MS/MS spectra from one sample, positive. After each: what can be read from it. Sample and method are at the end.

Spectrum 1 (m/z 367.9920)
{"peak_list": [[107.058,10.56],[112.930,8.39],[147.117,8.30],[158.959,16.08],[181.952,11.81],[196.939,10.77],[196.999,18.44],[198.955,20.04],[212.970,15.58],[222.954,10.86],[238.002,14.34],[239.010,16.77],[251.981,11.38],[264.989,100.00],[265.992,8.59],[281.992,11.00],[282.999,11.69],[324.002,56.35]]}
Likely iron adduct ion: FeC9H14NO11+. This scan alone may not settle the call. Estimated probability 0.78. It comes off at 2.2 min.

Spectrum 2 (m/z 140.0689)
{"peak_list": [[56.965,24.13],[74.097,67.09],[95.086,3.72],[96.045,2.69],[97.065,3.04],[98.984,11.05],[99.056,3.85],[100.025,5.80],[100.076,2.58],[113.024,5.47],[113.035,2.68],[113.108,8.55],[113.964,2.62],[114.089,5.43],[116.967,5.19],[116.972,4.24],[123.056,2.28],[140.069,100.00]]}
Low-mass fragments fit 99.056 C4H7N2O+. No confident formula. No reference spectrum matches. It comes off at 2.2 min.

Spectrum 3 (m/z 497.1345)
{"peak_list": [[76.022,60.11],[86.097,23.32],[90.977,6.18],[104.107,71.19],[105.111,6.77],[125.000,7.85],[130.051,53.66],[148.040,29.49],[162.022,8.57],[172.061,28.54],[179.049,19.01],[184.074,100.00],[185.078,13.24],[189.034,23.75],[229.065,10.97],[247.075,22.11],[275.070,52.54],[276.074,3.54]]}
Low-mass fragments fit 130.051 C5H8NO3+, 104.107 C5H14NO+, 86.097 C5H12N+. Tentative formulas, best first: C20H25N4O9S+, score 0.09. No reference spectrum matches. It comes off at 2.2 min.

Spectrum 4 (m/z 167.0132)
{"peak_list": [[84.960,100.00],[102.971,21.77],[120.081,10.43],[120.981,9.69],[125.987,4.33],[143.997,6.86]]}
Likely calcium adduct ion: CaC5H7N2O2+. Estimated probability 0.86. It comes off at 2.3 min.

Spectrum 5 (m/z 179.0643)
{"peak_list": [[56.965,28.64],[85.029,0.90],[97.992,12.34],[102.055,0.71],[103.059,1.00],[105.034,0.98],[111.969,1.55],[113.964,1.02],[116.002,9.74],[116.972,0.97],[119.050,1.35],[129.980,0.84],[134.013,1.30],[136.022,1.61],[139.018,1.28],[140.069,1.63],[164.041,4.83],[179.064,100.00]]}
Ion formula probably C9H11N2S+. This spectrum alone may not be enough to confirm it. It comes off at 2.2 min.

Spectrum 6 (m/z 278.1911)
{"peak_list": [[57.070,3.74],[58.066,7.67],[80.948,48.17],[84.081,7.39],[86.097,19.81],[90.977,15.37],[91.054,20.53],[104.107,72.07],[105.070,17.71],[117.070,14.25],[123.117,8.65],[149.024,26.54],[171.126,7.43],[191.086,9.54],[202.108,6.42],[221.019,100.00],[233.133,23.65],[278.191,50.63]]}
Losses from the precursor: C2H7N to 233.133. Composition C20H24N+; not identified further. Much of the strong signal is not assigned to this ion. It comes off at 2.3 min.

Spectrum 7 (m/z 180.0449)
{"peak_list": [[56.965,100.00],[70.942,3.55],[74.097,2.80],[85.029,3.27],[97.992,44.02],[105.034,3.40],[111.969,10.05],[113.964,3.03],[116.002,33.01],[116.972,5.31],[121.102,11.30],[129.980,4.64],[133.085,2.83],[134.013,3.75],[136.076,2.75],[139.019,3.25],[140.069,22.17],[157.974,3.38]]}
Likely calcium adduct ion: CaC6H10N3O+. Estimated probability 0.52. It comes off at 2.3 min.

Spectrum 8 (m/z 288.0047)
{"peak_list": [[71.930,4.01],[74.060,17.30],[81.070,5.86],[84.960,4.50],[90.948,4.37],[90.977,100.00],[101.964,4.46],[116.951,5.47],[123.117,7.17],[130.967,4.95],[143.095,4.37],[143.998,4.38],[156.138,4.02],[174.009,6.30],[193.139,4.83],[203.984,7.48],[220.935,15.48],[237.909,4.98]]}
Reads as inorganic or metal-containing ion. Estimated probability 0.80. It comes off at 2.3 min.

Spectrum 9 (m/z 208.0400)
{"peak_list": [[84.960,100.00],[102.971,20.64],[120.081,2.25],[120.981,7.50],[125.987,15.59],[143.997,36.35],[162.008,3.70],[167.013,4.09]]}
Likely calcium adduct ion: CaC7H10N3O2+. Estimated probability 0.80. It comes off at 2.3 min.

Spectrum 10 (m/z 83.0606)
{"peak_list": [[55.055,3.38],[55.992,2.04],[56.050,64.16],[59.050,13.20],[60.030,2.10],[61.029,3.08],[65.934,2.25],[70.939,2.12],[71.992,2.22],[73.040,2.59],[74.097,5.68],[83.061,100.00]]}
Losses from the precursor: HCN to 56.050. Tentatively Fomepizole, Cc1cn[nH]c1 (C4H6N2, [M+H]+). Class: Azoles. Estimated probability 0.61. It comes off at 2.2 min.
Candidates for C4H6N2 [M+H]+, with the chance of each: 0.61 Fomepizole, Cc1cn[nH]c1; 0.06 4-methylimidazole, Cc1cnc[nH]1; 0.33 not listed

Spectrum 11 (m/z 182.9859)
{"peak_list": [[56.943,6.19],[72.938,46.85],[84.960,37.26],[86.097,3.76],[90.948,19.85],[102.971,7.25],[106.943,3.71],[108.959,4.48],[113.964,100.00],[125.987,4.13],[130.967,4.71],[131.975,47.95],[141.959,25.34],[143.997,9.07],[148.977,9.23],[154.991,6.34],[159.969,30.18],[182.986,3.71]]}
Reads as inorganic or metal-containing ion. Estimated probability 0.80. It comes off at 2.1 min.

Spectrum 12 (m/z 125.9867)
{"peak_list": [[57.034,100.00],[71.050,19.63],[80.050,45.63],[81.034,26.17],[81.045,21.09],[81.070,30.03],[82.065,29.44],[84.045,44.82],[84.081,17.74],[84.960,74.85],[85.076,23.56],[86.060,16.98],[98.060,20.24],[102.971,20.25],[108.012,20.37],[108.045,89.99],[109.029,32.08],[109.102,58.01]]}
No confident formula. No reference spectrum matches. It comes off at 2.1 min.

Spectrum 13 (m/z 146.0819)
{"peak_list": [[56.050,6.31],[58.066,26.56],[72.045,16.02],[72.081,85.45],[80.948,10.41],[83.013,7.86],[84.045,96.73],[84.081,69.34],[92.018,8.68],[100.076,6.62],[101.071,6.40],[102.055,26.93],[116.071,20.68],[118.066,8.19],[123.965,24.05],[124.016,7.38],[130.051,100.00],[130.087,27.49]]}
Losses from the precursor: CH2O to 116.071, C2H2O3 to 72.081. Fragments: 130.051 C5H8NO3+, 84.045 C4H6NO+. C6H12NO3+; most likely C6H11NO3 as [M+H]+. No structure assigned. Estimated probability 0.87. It comes off at 2.3 min.

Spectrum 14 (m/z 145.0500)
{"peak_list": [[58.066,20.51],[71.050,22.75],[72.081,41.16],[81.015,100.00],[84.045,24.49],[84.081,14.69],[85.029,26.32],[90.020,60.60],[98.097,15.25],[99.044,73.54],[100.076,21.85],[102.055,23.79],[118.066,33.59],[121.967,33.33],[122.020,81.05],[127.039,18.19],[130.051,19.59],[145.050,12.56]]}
Losses from the precursor: H2O to 127.039, CH2O2 to 99.044, C2H4O2 to 85.029, C2H2O3 to 71.050. Low-mass fragments fit 85.029 C4H5O2+, 84.045 C4H6NO+, 71.050 C4H7O+. No confident formula. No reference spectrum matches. It comes off at 2.3 min.

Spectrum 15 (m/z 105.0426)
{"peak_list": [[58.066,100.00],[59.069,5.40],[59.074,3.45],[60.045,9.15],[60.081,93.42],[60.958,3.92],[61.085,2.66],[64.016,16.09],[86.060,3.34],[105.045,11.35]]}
Composition C4H6N2Na+; not identified further. This ion alone may not settle the call. It comes off at 2.4 min.

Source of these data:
Organism or sample type: Mus musculus
Instrument: Q Exactive
Preparation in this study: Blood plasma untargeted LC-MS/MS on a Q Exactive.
Time: 10 weeks
Material: blood plasma
Data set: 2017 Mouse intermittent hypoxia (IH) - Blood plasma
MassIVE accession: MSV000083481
